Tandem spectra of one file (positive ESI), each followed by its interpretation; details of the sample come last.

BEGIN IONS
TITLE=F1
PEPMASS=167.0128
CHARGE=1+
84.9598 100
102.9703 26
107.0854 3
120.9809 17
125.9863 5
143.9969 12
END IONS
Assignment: Likely inorganic or metal-containing ion. (p = 0.80). Retention 528 s.

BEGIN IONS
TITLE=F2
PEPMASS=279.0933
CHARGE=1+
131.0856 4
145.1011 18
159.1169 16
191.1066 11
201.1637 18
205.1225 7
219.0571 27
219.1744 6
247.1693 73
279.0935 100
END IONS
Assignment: The ion is C18H16OP+. Retention 622 s.

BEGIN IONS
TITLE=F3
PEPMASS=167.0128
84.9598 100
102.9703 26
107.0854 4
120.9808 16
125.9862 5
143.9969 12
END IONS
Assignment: Likely inorganic or metal-containing ion. (p = 0.80). Retention 522 s.

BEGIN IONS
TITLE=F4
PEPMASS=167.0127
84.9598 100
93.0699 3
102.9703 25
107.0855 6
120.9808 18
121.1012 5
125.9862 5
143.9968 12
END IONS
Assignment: Likely inorganic or metal-containing ion. (p = 0.80). Retention 491 s.

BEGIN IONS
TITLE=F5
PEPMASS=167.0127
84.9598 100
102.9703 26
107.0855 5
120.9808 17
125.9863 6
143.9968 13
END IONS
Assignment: Likely inorganic or metal-containing ion. (p = 0.80). Retention 552 s.

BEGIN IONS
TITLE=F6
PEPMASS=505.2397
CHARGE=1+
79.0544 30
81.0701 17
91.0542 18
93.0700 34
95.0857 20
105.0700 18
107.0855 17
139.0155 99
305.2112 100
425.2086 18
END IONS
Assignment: Low-mass fragments fit 107.0855 C8H11+, 105.0700 C8H9+, 95.0857 C7H11+, 93.0700 C7H9+, 91.0542 C7H7+, 81.0701 C6H9+, 79.0544 C6H7+. Retention 530 s.

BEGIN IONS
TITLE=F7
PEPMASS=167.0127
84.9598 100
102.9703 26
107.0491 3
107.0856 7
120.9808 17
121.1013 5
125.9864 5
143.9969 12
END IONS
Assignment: Likely inorganic or metal-containing ion. (p = 0.80). Retention 479 s.

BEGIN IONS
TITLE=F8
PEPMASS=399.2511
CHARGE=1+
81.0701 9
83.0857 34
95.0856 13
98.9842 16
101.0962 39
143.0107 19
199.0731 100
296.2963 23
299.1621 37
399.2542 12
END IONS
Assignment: [M+H]+ of C18H39O7P, probably Tri(butoxyethyl)phosphate, CCCCOCCOP(=O)(OCCOCCCC)OCCOCCCC. Class: Organic phosphoric acids and derivatives. (p = 0.87). Retention 633 s.
Peaks: 399.2542 precursor; 299.1621 C12H28O6P+ (piece *OP(=O)(OCCOCCCC)OCCOCCCC); 199.0731 C6H16O5P+; 143.0107 C2H8O5P+; 101.0962 C6H13O+ (piece *CCOCCCC); 98.9842 H4O4P+; 95.0856 C7H11+; 83.0857 C6H11+; 81.0701 C6H9+
Structure candidates for C18H39O7P [M+H]+, most likely first: Tri(butoxyethyl)phosphate, CCCCOCCOP(=O)(OCCOCCCC)OCCOCCCC: 0.87; none of these: 0.13

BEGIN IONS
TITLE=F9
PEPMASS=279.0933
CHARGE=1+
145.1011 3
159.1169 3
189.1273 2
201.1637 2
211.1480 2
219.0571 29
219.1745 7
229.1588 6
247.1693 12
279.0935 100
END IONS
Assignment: The ion is C18H16OP+. A better scan would help confirm this. Retention 616 s.

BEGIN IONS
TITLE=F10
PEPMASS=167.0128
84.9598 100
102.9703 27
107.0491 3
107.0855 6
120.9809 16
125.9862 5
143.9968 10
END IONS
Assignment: Likely inorganic or metal-containing ion. (p = 0.80). Retention 498 s.

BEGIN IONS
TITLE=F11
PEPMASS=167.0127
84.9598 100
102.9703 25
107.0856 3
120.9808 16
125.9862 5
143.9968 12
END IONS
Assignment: Likely inorganic or metal-containing ion. (p = 0.80). Retention 516 s.

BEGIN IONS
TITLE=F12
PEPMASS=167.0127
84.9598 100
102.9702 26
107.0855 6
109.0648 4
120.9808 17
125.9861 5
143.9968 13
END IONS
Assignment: Likely inorganic or metal-containing ion. (p = 0.80). Retention 546 s.

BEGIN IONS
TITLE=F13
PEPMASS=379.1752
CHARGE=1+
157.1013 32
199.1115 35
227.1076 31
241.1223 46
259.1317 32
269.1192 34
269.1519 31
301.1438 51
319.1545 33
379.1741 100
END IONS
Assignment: Ion C20H27O7+, likely [M+H]+ of C20H26O7; structure open. (p = 0.89). Retention 477 s.
Peaks: 379.1741 precursor; 319.1545 C18H23O5+ (loss of C2H4O2); 301.1438 C18H21O4+ (loss of C2H6O3); 241.1223 C16H17O2+; 227.1076 C15H15O2+; 199.1115 C14H15O+; 157.1013 C12H13+

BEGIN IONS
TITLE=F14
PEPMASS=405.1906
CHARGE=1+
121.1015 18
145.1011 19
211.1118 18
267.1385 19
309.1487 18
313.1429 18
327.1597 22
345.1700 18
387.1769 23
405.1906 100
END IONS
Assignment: Ion C22H29O7+, likely [M+H]+ of C22H28O7; structure open. (p = 0.80). Retention 501 s.
Peaks: 405.1906 precursor; 345.1700 C20H25O5+ (loss of C2H4O2); 327.1597 C20H23O4+ (loss of C2H6O3); 313.1429 C19H21O4+ (loss of C3H8O3); 309.1487 C20H21O3+ (loss of C2H8O4); 267.1385 C18H19O2+; 211.1118 C15H15O+; 145.1011 C11H13+; 121.1015 C9H13+

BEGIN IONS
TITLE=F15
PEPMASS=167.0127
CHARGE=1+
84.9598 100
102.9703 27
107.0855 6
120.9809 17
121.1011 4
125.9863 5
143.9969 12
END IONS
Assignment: Likely inorganic or metal-containing ion. (p = 0.80). Retention 486 s.

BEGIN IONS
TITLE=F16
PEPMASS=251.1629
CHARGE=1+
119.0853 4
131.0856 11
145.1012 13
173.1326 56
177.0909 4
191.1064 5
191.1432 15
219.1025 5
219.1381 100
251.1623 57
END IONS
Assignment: Low-mass fragments fit 173.1326 C13H17+, 145.1012 C11H13+, 131.0856 C10H11+. Retention 577 s.

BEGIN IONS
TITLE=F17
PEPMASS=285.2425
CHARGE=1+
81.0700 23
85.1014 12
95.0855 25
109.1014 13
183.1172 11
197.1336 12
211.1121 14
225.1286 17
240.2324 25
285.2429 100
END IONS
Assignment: Tentative composition C17H33O3+. Retention 587 s.

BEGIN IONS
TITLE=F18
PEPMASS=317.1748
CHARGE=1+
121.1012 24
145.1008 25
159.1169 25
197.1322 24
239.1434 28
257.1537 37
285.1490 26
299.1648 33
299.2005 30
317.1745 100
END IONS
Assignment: Ion C19H25O4+, likely [M+H]+ of C19H24O4; structure open. (p = 0.72). Retention 584 s.
Peaks: 317.1745 precursor; 299.1648 C19H23O3+ (loss of H2O); 285.1490 C18H21O3+ (loss of CH4O); 257.1537 C17H21O2+ (loss of C2H4O2); 239.1434 C17H19O+ (loss of C2H6O3); 197.1322 C15H17+; 159.1169 C12H15+; 145.1008 C11H13+; 121.1012 C9H13+

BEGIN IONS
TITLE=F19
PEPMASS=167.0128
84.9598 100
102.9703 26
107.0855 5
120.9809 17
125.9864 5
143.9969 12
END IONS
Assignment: Likely inorganic or metal-containing ion. (p = 0.80). Retention 504 s.

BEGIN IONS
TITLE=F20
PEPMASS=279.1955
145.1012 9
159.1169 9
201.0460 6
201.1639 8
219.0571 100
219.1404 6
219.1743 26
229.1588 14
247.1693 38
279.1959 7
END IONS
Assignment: The ion is C17H27O3+. Retention 618 s.

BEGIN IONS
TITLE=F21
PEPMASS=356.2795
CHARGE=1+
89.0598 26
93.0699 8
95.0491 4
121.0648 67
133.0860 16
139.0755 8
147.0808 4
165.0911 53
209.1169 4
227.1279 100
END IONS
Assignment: [M+NH4]+ of C20H34O4; best candidate, uncertain: CC(C)(C)CC(C)(C)c1ccc(OCCOCCOCCO)cc1. Class: Benzene and substituted derivatives. (p = 0.63). Retention 628 s.
Peaks: 227.1279 C12H19O4+; 165.0911 C10H13O2+; 147.0808 C10H11O+; 139.0755 C8H11O2+; 121.0648 C8H9O+; 95.0491 C6H7O+; 93.0699 C7H9+
Structure candidates for C20H34O4 [M+NH4]+, most likely first: CC(C)(C)CC(C)(C)c1ccc(OCCOCCOCCO)cc1: 0.63; CCCCCC(C)(C)c1ccc(OCCOCCOCCO)cc1: 0.06; none of these: 0.31

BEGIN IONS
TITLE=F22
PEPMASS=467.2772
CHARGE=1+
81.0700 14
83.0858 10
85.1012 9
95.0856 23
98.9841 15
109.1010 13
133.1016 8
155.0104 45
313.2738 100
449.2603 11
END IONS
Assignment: Tentative composition C22H44O8P+. Class: Glycerophospholipids. (p = 0.81). Retention 636 s.
Peaks: 313.2738 C19H37O3+; 155.0104 C3H8O5P+; 133.1016 C10H13+; 109.1010 C8H13+; 98.9841 H4O4P+; 95.0856 C7H11+; 85.1012 C6H13+; 83.0858 C6H11+; 81.0700 C6H9+

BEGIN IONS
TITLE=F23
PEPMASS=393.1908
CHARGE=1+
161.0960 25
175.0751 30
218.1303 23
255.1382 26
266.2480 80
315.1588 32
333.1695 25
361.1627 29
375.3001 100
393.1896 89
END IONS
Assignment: Ion C21H29O7+, likely [M+H]+ of C21H28O7; structure open. (p = 0.78). Retention 537 s.
Peaks: 393.1896 precursor; 333.1695 C19H25O5+ (loss of C2H4O2); 315.1588 C19H23O4+ (loss of C2H6O3); 255.1382 C17H19O2+; 218.1303 C14H18O2+•; 175.0751 C11H11O2+; 161.0960 C11H13O+

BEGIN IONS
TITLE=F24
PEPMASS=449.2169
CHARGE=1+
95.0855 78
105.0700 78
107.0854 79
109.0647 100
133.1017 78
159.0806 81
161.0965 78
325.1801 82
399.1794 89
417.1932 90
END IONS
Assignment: Ion C24H33O8+, likely [M+H]+ of C24H32O8; structure open. (p = 0.71). Retention 491 s.
Peaks: 399.1794 C23H27O6+ (loss of CH6O2); 325.1801 C21H25O3+; 161.0965 C11H13O+; 159.0806 C11H11O+; 133.1017 C10H13+; 109.0647 C7H9O+; 107.0854 C8H11+; 105.0700 C8H9+; 95.0855 C7H11+

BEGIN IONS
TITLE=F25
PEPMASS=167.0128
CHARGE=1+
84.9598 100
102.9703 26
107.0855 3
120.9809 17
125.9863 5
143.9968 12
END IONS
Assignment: Likely inorganic or metal-containing ion. (p = 0.80). Retention 540 s.

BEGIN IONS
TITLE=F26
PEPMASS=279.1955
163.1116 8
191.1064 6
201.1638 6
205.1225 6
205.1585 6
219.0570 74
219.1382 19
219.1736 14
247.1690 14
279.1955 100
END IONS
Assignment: The ion is C17H27O3+. Retention 611 s.

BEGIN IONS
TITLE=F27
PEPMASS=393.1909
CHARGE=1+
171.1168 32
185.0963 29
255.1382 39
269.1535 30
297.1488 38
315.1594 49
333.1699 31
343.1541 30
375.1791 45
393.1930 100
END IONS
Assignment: Ion C21H29O7+, likely [M+H]+ of C21H28O7; structure open. (p = 0.73). Retention 499 s.
Peaks: 393.1930 precursor; 343.1541 C20H23O5+ (loss of CH6O2); 333.1699 C19H25O5+ (loss of C2H4O2); 315.1594 C19H23O4+ (loss of C2H6O3); 297.1488 C19H21O3+ (loss of C2H8O4); 269.1535 C18H21O2+; 255.1382 C17H19O2+; 185.0963 C13H13O+; 171.1168 C13H15+

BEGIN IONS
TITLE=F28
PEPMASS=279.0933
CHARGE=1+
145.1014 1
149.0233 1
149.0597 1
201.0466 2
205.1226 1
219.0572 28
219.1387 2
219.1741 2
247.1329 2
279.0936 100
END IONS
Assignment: The ion is C18H16OP+. Retention 597 s.

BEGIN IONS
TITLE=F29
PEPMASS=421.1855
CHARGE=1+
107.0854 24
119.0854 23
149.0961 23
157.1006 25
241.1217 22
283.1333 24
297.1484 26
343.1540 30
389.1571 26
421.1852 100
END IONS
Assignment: Ion C22H29O8+, likely [M+H]+ of C22H28O8; structure open. (p = 0.84). Retention 485 s.
Peaks: 421.1852 precursor; 343.1540 C20H23O5+ (loss of C2H6O3); 297.1484 C19H21O3+; 283.1333 C18H19O3+; 241.1217 C16H17O2+; 157.1006 C12H13+; 149.0961 C10H13O+; 119.0854 C9H11+; 107.0854 C8H11+

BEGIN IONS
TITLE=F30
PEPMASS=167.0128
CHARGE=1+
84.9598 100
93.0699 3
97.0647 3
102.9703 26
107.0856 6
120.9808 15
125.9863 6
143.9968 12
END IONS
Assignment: Likely inorganic or metal-containing ion. (p = 0.80). Retention 558 s.

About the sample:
Source given for the study: environmental samples
Acquired on: Q Exactive
Study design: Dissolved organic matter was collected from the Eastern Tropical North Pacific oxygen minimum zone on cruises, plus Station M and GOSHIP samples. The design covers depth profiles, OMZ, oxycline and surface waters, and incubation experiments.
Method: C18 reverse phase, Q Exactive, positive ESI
Extract: solid phase extraction (PPL), methanol
Material: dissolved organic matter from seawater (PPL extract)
Title: Lab ETNP 2017 and 2018
Keywords: DOM, marine metabolomes
Accession: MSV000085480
